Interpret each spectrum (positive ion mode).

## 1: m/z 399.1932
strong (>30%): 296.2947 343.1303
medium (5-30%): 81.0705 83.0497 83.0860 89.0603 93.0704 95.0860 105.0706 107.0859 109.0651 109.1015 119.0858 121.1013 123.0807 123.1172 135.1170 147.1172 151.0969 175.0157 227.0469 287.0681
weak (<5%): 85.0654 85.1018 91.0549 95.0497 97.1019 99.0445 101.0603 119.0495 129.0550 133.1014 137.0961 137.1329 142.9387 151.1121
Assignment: Low-mass fragments fit 151.0969 C6H15O4+, 147.1172 C11H15+, 135.1170 C10H15+, 123.1172 C9H15+, 119.0858 C9H11+, 109.1015 C8H13+, 109.0651 C7H9O+, 107.0859 C8H11+, 105.0706 C8H9+, 95.0860 C7H11+, 93.0704 C7H9+, 89.0603 C4H9O2+, 83.0860 C6H11+, 83.0497 C5H7O+, 81.0705 C6H9+. Formula: undetermined. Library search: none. It comes off at 10.3 min.

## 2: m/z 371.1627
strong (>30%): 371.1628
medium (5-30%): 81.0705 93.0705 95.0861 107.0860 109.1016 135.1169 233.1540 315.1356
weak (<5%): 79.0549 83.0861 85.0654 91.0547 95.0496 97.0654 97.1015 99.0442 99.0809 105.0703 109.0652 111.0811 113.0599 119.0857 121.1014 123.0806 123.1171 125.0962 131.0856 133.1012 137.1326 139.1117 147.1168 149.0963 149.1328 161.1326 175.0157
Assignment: Low-mass fragments fit 161.1326 C12H17+, 149.1328 C11H17+, 149.0963 C10H13O+, 147.1168 C11H15+, 139.1117 C9H15O+, 137.1326 C10H17+, 135.1169 C10H15+, 133.1012 C10H13+, 131.0856 C10H11+, 125.0962 C8H13O+, 123.1171 C9H15+, 119.0857 C9H11+, 113.0599 C6H9O2+, 111.0811 C7H11O+, 109.1016 C8H13+, 109.0652 C7H9O+, 107.0860 C8H11+, 105.0703 C8H9+, 99.0809 C6H11O+, 99.0442 C5H7O2+, 97.1015 C7H13+, 97.0654 C6H9O+, 95.0861 C7H11+, 95.0496 C6H7O+, 93.0705 C7H9+, 91.0547 C7H7+, 85.0654 C5H9O+, 83.0861 C6H11+, 81.0705 C6H9+, 79.0549 C6H7+. Tentative formulas, best first: C25H23O3+ 0.12. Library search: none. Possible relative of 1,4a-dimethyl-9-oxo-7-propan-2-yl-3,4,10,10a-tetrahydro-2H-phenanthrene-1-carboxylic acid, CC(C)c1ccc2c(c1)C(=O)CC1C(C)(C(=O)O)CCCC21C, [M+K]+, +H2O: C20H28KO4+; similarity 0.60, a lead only. It comes off at 10.3 min.

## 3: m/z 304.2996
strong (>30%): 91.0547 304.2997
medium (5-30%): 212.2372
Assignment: [M]+ of C21H38N: Benzododecinium, CCCCCCCCCCCC[N+](C)(C)Cc1ccccc1, or an isomer much like it. It comes off at 10.3 min.
Peaks: 91.0547 = C7H7+; 212.2372 = C14H30N+ (loss of C7H8); 304.2997 = C21H38N+ precursor
Chance of each structure for C21H38N [M]+: Benzododecinium, CCCCCCCCCCCC[N+](C)(C)Cc1ccccc1, p=97%; none of these, p=3%

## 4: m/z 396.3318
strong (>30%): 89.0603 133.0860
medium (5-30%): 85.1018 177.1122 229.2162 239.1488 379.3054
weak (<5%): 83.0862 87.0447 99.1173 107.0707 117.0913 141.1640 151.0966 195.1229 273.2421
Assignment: Tentatively 2-[2-[2-[2-(2-decoxyethoxy)ethoxy]ethoxy]ethoxy]ethanol, CCCCCCCCCCOCCOCCOCCOCCOCCO or a related isomer (C20H42O6, [M+NH4]+). It comes off at 10.3 min.
Peaks: 85.1018 = C6H13+; 89.0603 = C4H9O2+; 133.0860 = C6H13O3+; 151.0966 = C6H15O4+; 177.1122 = C8H17O4+; 239.1488 = C10H23O6+; 379.3054 = C20H43O6+ (loss of NH3)
Chance of each structure for C20H42O6 [M+NH4]+: 2-[2-[2-[2-(2-decoxyethoxy)ethoxy]ethoxy]ethoxy]ethanol, CCCCCCCCCCOCCOCCOCCOCCOCCO, p=52%; CCCCC(C)CCCCOCCOCCOCCOCCOCCO, p=6%; CCCCCCC(C)CCOCCOCCOCCOCCOCCO, p=5%; CC(C)CCCCCCCOCCOCCOCCOCCOCCO, p=4%; CCCCCC(C)CCCOCCOCCOCCOCCOCCO, p=4%; none of these, p=29%

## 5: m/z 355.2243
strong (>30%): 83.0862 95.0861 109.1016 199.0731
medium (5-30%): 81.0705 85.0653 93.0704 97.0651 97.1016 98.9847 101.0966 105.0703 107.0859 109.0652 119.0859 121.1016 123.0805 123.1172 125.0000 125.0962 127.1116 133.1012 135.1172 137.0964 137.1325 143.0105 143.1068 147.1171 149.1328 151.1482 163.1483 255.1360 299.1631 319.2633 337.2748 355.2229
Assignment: Likely formula C16H35O6P ([M+H]+, ion C16H36O6P+). It comes off at 10.4 min.
Peaks: 81.0705 = C6H9+; 83.0862 = C6H11+; 85.0653 = C5H9O+; 93.0704 = C7H9+; 95.0861 = C7H11+; 97.0651 = C6H9O+; 97.1016 = C7H13+; 98.9847 = H4O4P+; 101.0966 = C6H13O+; 105.0703 = C8H9+; 107.0859 = C8H11+; 109.0652 = C7H9O+; 109.1016 = C8H13+; 119.0859 = C9H11+; 123.1172 = C9H15+; 125.0000 = C2H6O4P+; 125.0962 = C8H13O+; 127.1116 = C8H15O+; 133.1012 = C10H13+; 135.1172 = C10H15+; 137.0964 = C9H13O+; 137.1325 = C10H17+; 143.0105 = C2H8O5P+; 143.1068 = C8H15O2+; 147.1171 = C11H15+; 149.1328 = C11H17+; 151.1482 = C11H19+; 163.1483 = C12H19+; 199.0731 = C6H16O5P+; 255.1360 = C10H24O5P+; 299.1631 = C12H28O6P+ (loss of C4H8); 355.2229 = C16H36O6P+ precursor
Chance of each structure for C16H35O6P [M+H]+: CCCCOCCOP(=O)(OCCCC)OCCOCCCC (in silico), p=21%; none of these, p=79%

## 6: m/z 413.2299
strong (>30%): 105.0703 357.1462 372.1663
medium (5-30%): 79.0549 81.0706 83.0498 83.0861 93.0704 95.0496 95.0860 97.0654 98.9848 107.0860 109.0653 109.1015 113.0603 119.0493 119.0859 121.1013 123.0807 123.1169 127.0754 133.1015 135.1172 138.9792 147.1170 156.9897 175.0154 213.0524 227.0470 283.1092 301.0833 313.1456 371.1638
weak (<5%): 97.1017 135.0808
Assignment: Likely formula C18H37O8P ([M+H]+, ion C18H38O8P+). A better scan would help confirm this. It comes off at 10.4 min.
Peaks: 79.0549 = C6H7+; 81.0706 = C6H9+; 83.0498 = C5H7O+; 83.0861 = C6H11+; 93.0704 = C7H9+; 95.0496 = C6H7O+; 95.0860 = C7H11+; 97.0654 = C6H9O+; 97.1017 = C7H13+; 98.9848 = H4O4P+; 105.0703 = C8H9+; 107.0860 = C8H11+; 109.0653 = C7H9O+; 109.1015 = C8H13+; 113.0603 = C6H9O2+; 119.0493 = C8H7O+; 119.0859 = C9H11+; 123.1169 = C9H15+; 127.0754 = C7H11O2+; 133.1015 = C10H13+; 135.1172 = C10H15+; 138.9792 = C2H4O5P+; 147.1170 = C11H15+; 156.9897 = C2H6O6P+; 175.0154 = C6H8O4P+; 213.0524 = C6H14O6P+; 227.0470 = C10H12O4P+
Chance of each structure for C18H37O8P [M+H]+: CCCCOCCOP(=O)(OCCOCCCC)OCC(=O)OCCCC (in silico), p=14%; none of these, p=86%

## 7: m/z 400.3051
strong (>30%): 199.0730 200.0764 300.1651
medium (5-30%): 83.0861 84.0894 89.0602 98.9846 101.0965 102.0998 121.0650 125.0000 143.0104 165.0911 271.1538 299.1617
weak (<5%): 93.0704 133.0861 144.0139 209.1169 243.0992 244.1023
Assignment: Likely formula C22H38O5 ([M+NH4]+, ion C22H42NO5+). Some main peaks are unassigned, so the spectrum may be mixed. It comes off at 10.4 min.

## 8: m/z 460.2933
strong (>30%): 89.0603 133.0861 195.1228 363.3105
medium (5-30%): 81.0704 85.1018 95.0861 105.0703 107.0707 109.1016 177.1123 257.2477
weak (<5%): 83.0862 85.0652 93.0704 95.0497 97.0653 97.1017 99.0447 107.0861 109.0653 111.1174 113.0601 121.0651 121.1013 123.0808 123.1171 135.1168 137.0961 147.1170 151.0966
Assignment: Likely CCCCCCCCCCCCOCCOCCOCCOCCOS(=O)(=O)O or a close isomer (C20H42O8S, [M+NH4]+). It comes off at 10.4 min.
Peaks: 81.0704 = C6H9+; 85.1018 = C6H13+; 89.0603 = C4H9O2+; 95.0861 = C7H11+; 97.1017 = C7H13+; 105.0703 = C8H9+; 107.0707 = C4H11O3+; 109.1016 = C8H13+; 133.0861 = C6H13O3+; 151.0966 = C6H15O4+; 177.1123 = C8H17O4+; 195.1228 = C8H19O5+; 257.2477 = C16H33O2+; 363.3105 = C20H43O5+ (loss of H3NO3S)
Chance of each structure for C20H42O8S [M+NH4]+: CCCCCCCCCCCCOCCOCCOCCOCCOS(=O)(=O)O, p=73%; none of these, p=27%

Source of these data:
Species named by the depositors: Lingulodinium
Mass spectrometer: Q Exactive
Sample metadata: method: positive mode; setting: coastal pier, red tide bloom; material: sea spray aerosol (PPL extracted)
Study: Environmental Metabolomics from Red Tide, Spring 2020 at Scripps Pier (San Diego, Southern California), TOM + SSA
Accession: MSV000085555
